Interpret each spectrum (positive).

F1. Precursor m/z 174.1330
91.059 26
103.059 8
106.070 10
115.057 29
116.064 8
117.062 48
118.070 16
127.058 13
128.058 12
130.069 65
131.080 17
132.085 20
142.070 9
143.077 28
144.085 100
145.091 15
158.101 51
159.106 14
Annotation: Tentative formulas, best first: C9H20NS+, score 0.47. Losses from the precursor: C3H6 to 132.085, C4H8 to 118.070. Eluted at 7.3 min.

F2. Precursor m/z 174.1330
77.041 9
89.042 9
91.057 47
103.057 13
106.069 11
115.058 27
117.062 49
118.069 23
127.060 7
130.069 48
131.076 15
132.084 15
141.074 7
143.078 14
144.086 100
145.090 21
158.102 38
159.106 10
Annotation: Tentative formulas, best first: C9H20NS+, score 0.39. Losses from the precursor: C4H8 to 118.069, C3H9N to 115.058, C5H8 to 106.069. Eluted at 7.3 min.

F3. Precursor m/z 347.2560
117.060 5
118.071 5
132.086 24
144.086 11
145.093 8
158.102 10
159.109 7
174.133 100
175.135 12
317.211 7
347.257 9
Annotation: Possibly a dimer of the ion at 174.133. Tentative formulas, best first: C21H35N2S+, score 0.09. Eluted at 7.3 min.

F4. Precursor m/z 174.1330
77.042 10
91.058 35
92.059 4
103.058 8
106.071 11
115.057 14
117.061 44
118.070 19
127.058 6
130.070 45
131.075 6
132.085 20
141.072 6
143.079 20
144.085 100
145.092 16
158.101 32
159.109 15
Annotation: Tentative formulas, best first: C9H20NS+, score 0.47. Losses from the precursor: C3H6 to 132.085, C4H8 to 118.070, C5H8 to 106.071. Eluted at 7.3 min.

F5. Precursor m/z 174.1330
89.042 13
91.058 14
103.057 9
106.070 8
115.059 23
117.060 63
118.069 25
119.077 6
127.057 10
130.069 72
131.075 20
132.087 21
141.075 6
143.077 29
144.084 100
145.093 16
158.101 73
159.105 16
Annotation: Tentative formulas, best first: C9H20NS+, score 0.42. Losses from the precursor: C3H9N to 115.059. Eluted at 7.3 min.

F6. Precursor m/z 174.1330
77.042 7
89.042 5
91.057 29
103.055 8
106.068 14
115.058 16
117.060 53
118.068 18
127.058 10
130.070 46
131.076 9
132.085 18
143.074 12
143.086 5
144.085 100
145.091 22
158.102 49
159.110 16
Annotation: Losses from the precursor: C3H6 to 132.085, C3H9N to 115.058. Eluted at 7.3 min.

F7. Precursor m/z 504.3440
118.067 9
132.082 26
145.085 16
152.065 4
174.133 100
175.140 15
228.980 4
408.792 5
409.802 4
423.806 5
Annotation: Small ions: 132.082 C9H10N+, 118.067 C8H8N+. Eluted at 7.4 min.

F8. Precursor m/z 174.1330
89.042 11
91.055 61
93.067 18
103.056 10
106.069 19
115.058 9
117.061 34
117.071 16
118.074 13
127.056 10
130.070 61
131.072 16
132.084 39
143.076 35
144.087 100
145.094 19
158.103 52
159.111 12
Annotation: Losses from the precursor: C3H6 to 132.084, C5H8 to 106.069. Eluted at 7.4 min.

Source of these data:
Sample origin: Rhizoctonia solani
Instrument: Xevo G2 Q-Tof
Preparation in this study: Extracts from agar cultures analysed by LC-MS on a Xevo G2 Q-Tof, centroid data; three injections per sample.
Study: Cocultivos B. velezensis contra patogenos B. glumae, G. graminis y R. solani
